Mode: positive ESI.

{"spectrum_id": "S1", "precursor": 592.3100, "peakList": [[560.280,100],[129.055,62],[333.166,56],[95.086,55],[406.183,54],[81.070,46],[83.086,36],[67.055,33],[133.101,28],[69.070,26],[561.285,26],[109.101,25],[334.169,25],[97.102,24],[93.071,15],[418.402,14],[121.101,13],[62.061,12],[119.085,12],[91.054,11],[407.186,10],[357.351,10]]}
Best ion formula, uncertain: C29H47NNaO10+. Elutes at 15.6 min.
Peak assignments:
  62.061 = C2H8NO+
  67.055 = C5H7+
  69.070 = C5H9+
  81.070 = C6H9+
  83.086 = C6H11+
  91.054 = C7H7+
  93.071 = C7H9+
  95.086 = C7H11+
  97.102 = C7H13+
  109.101 = C8H13+
  119.085 = C9H11+
  121.101 = C9H13+
  129.055 = C6H9O3+
  133.101 = C10H13+
  406.183 = C19H29NNaO7+

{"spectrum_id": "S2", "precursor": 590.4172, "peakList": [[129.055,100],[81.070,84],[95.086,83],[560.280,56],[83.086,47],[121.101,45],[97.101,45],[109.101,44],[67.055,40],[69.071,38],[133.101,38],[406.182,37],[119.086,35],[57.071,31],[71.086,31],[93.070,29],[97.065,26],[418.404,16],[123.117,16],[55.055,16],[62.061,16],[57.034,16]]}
Tentatively the lipid LPE 26:2 (C31H60NO7P, [M+H]+). Elutes at 15.6 min.
Peak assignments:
  55.055 = C4H7+
  57.034 = C3H5O+
  57.071 = C4H9+
  62.061 = C2H8NO+
  67.055 = C5H7+
  69.071 = C5H9+
  71.086 = C5H11+
  81.070 = C6H9+
  83.086 = C6H11+
  93.070 = C7H9+
  95.086 = C7H11+
  97.065 = C6H9O+
  97.101 = C7H13+
  109.101 = C8H13+
  119.086 = C9H11+
  121.101 = C9H13+
  123.117 = C9H15+
  129.055 = C6H9O3+
  133.101 = C10H13+
  418.404 = C28H52NO+

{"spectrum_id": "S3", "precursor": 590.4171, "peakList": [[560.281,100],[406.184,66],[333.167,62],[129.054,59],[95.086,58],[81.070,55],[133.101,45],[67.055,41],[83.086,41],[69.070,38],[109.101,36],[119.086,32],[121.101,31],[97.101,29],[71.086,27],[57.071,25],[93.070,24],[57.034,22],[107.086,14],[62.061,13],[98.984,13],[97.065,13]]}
Best ion formula, uncertain: C31H61NO7P+. Elutes at 15.6 min.
Peak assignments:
  57.034 = C3H5O+
  57.071 = C4H9+
  62.061 = C2H8NO+
  67.055 = C5H7+
  69.070 = C5H9+
  71.086 = C5H11+
  81.070 = C6H9+
  83.086 = C6H11+
  93.070 = C7H9+
  95.086 = C7H11+
  97.065 = C6H9O+
  97.101 = C7H13+
  98.984 = H4O4P+
  107.086 = C8H11+
  109.101 = C8H13+
  119.086 = C9H11+
  121.101 = C9H13+
  129.054 = C6H9O3+
  133.101 = C10H13+

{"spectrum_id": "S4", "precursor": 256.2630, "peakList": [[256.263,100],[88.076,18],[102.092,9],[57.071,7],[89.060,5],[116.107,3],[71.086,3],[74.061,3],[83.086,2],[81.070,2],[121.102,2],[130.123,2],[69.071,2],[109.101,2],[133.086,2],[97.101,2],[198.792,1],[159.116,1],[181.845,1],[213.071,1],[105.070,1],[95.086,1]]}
[M+H]+ of C16H33NO; probably Palmitamide, CCCCCCCCCCCCCCCC(N)=O or a near isomer. Likely class: Fatty Acyls. Elutes at 15.6 min.
Structure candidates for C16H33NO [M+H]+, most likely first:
  Palmitamide, CCCCCCCCCCCCCCCC(N)=O 0.84
  something else 0.16
Peak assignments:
  57.071 = C4H9+
  69.071 = C5H9+
  71.086 = C5H11+
  74.061 = C3H8NO+
  81.070 = C6H9+
  83.086 = C6H11+
  88.076 = C4H10NO+
  95.086 = C7H11+
  97.101 = C7H13+
  102.092 = C5H12NO+
  109.101 = C8H13+
  116.107 = C6H14NO+
  121.102 = C9H13+
  130.123 = C7H16NO+
  256.263 = C16H34NO+ (precursor)

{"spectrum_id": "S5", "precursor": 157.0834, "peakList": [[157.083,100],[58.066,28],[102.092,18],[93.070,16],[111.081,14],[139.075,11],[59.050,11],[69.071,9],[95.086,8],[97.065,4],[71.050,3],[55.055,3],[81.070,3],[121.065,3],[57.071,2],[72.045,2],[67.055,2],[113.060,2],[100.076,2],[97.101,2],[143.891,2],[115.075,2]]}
Small ions: 113.060 C6H9O2+, 59.050 C3H7O+, 57.071 C4H9+. Elutes at 15.6 min.

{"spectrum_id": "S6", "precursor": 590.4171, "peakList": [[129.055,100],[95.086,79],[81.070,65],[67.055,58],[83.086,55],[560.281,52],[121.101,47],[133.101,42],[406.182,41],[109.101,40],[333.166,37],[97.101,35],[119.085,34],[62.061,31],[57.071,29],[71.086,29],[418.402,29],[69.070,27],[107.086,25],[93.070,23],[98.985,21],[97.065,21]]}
Tentatively the lipid LPE 26:2 (C31H60NO7P, [M+H]+). Elutes at 15.6 min.
Peak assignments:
  57.071 = C4H9+
  62.061 = C2H8NO+
  67.055 = C5H7+
  69.070 = C5H9+
  71.086 = C5H11+
  81.070 = C6H9+
  83.086 = C6H11+
  93.070 = C7H9+
  95.086 = C7H11+
  97.065 = C6H9O+
  97.101 = C7H13+
  98.985 = H4O4P+
  107.086 = C8H11+
  109.101 = C8H13+
  119.085 = C9H11+
  121.101 = C9H13+
  129.055 = C6H9O3+
  133.101 = C10H13+

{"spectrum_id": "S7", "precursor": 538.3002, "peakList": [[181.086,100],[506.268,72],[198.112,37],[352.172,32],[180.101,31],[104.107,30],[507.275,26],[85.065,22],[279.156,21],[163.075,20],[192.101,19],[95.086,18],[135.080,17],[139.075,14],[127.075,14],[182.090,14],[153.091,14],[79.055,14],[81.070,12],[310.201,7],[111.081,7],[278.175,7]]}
The ion is C28H44NO9+. A better scan would help confirm this. Elutes at 15.6 min.
Peak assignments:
  79.055 = C6H7+
  81.070 = C6H9+
  85.065 = C5H9O+
  95.086 = C7H11+
  104.107 = C5H14NO+
  111.081 = C7H11O+
  127.075 = C7H11O2+
  135.080 = C9H11O+
  139.075 = C8H11O2+
  153.091 = C9H13O2+
  163.075 = C10H11O2+
  180.101 = C10H14NO2+
  181.086 = C10H13O3+
  198.112 = C10H16NO3+
  278.175 = C16H24NO3+

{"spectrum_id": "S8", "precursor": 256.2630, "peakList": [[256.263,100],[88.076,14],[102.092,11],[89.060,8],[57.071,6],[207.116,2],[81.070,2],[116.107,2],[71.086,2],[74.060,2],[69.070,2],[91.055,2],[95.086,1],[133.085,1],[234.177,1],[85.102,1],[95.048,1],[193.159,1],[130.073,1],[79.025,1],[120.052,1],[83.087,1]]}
Tentatively Palmitamide, CCCCCCCCCCCCCCCC(N)=O or a related isomer (C16H33NO, [M+H]+). Elutes at 15.6 min.
Structure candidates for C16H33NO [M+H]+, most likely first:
  Palmitamide, CCCCCCCCCCCCCCCC(N)=O 0.64
  something else 0.36
Peak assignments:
  57.071 = C4H9+
  69.070 = C5H9+
  71.086 = C5H11+
  74.060 = C3H8NO+
  81.070 = C6H9+
  83.087 = C6H11+
  85.102 = C6H13+
  88.076 = C4H10NO+
  95.086 = C7H11+
  102.092 = C5H12NO+
  116.107 = C6H14NO+
  256.263 = C16H34NO+ (precursor)

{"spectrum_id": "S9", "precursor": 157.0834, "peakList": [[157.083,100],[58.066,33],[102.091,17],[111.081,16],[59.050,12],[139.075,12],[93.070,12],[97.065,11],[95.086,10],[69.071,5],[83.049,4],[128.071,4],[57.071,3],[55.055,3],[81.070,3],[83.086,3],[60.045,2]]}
Small ions: 83.049 C5H7O+, 59.050 C3H7O+, 57.071 C4H9+. Elutes at 15.6 min.

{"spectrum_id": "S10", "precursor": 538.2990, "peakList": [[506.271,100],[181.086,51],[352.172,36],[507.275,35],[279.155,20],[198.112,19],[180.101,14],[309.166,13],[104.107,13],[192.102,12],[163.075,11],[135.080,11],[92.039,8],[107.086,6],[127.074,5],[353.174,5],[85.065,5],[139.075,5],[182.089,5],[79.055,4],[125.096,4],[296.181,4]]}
The ion is C28H44NO9+. A better scan would help confirm this. Elutes at 15.6 min.

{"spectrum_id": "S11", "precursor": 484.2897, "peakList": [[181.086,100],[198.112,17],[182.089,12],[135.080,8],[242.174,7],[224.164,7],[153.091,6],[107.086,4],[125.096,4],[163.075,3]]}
Best ion formula, uncertain: C25H42NO8+. Elutes at 15.6 min.
Peak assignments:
  107.086 = C8H11+
  125.096 = C8H13O+
  135.080 = C9H11O+
  153.091 = C9H13O2+
  181.086 = C10H13O3+
  198.112 = C10H16NO3+

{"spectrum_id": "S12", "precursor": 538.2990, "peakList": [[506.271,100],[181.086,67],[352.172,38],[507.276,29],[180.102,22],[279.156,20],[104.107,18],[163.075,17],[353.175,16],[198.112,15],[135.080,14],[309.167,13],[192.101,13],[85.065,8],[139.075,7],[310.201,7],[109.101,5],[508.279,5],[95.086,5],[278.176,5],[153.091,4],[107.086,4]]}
The ion is C28H44NO9+. A better scan would help confirm this. Elutes at 15.6 min.

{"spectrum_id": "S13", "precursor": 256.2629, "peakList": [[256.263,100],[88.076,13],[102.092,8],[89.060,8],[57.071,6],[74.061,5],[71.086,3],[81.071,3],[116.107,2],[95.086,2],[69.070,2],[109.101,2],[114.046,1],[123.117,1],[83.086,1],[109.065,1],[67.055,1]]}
[M+H]+ of C16H33NO; probably Palmitamide, CCCCCCCCCCCCCCCC(N)=O or a near isomer. Elutes at 15.6 min.
Structure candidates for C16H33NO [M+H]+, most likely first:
  Palmitamide, CCCCCCCCCCCCCCCC(N)=O 0.84
  something else 0.16
Peak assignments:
  57.071 = C4H9+
  67.055 = C5H7+
  69.070 = C5H9+
  71.086 = C5H11+
  74.061 = C3H8NO+
  81.071 = C6H9+
  83.086 = C6H11+
  88.076 = C4H10NO+
  95.086 = C7H11+
  102.092 = C5H12NO+
  109.101 = C8H13+
  116.107 = C6H14NO+
  123.117 = C9H15+
  256.263 = C16H34NO+ (precursor)

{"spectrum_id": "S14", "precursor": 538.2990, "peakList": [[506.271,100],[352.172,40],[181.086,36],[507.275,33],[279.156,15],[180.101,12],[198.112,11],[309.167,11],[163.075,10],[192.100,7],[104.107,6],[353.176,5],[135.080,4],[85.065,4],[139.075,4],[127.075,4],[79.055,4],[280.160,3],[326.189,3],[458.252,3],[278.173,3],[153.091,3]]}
The ion is C28H44NO9+. A better scan would help confirm this. Elutes at 15.7 min.

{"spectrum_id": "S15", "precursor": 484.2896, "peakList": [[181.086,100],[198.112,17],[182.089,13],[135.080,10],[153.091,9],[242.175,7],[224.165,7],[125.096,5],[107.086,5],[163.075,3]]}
Best ion formula, uncertain: C25H42NO8+. Elutes at 15.7 min.
Peak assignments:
  107.086 = C8H11+
  125.096 = C8H13O+
  135.080 = C9H11O+
  153.091 = C9H13O2+
  181.086 = C10H13O3+
  198.112 = C10H16NO3+
  224.165 = C13H22NO2+

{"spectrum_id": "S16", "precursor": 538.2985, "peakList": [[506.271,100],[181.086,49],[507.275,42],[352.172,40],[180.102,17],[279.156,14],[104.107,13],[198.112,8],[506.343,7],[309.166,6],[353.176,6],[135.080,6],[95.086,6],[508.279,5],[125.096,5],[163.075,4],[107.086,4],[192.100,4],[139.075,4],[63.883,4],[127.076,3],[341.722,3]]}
The ion is C28H44NO9+. A better scan would help confirm this. Elutes at 15.7 min.

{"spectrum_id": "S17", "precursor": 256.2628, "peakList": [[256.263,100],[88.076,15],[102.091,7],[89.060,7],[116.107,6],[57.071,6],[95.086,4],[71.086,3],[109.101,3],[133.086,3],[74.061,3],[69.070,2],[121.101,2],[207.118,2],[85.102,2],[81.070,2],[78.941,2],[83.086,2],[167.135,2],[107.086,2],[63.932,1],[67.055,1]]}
Small ions: 88.076 C4H10NO+, 85.102 C6H13+, 83.086 C6H11+, 74.061 C3H8NO+, 71.086 C5H11+, 69.070 C5H9+, 57.071 C4H9+. Elutes at 15.7 min.

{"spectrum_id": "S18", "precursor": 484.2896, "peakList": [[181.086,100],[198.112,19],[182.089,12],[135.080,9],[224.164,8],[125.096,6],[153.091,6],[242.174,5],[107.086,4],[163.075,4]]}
Best ion formula, uncertain: C25H42NO8+. Elutes at 15.7 min.
Peak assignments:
  107.086 = C8H11+
  125.096 = C8H13O+
  135.080 = C9H11O+
  153.091 = C9H13O2+
  163.075 = C10H11O2+
  181.086 = C10H13O3+
  224.164 = C13H22NO2+

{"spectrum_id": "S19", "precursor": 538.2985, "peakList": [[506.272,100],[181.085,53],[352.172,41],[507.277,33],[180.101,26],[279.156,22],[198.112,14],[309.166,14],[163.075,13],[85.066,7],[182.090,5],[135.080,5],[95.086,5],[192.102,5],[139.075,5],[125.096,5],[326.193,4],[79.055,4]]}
Best ion formula, uncertain: C28H44NO9+. A better scan would help confirm this. Elutes at 15.7 min.

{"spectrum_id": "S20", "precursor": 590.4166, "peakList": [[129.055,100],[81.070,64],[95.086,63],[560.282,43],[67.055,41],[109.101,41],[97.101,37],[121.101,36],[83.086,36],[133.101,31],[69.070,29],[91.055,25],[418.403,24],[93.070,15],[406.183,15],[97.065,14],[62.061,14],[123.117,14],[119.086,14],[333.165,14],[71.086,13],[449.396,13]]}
Tentatively the lipid LPE 26:2 (C31H60NO7P, [M+H]+). Elutes at 15.7 min.
Peak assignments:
  62.061 = C2H8NO+
  67.055 = C5H7+
  69.070 = C5H9+
  71.086 = C5H11+
  81.070 = C6H9+
  83.086 = C6H11+
  91.055 = C7H7+
  93.070 = C7H9+
  95.086 = C7H11+
  97.065 = C6H9O+
  97.101 = C7H13+
  109.101 = C8H13+
  119.086 = C9H11+
  121.101 = C9H13+
  123.117 = C9H15+
  129.055 = C6H9O3+
  133.101 = C10H13+

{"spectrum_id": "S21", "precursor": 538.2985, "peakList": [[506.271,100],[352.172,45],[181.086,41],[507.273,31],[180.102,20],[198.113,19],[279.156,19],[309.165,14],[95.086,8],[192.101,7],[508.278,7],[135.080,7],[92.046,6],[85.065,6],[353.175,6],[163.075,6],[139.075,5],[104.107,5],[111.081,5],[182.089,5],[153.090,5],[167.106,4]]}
The ion is C28H44NO9+. A better scan would help confirm this. Elutes at 15.7 min.

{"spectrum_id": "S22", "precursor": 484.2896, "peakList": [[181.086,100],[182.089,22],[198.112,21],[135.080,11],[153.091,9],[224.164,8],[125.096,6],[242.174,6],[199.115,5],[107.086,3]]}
Best ion formula, uncertain: C25H42NO8+. Elutes at 15.7 min.
Peak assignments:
  125.096 = C8H13O+
  135.080 = C9H11O+
  153.091 = C9H13O2+
  181.086 = C10H13O3+
  198.112 = C10H16NO3+

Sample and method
Instrument: Q Exactive
Preparation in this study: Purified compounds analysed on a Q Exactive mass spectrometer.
Method: Q Exactive
Run type: standard
Title: Theonella swinhoei standards
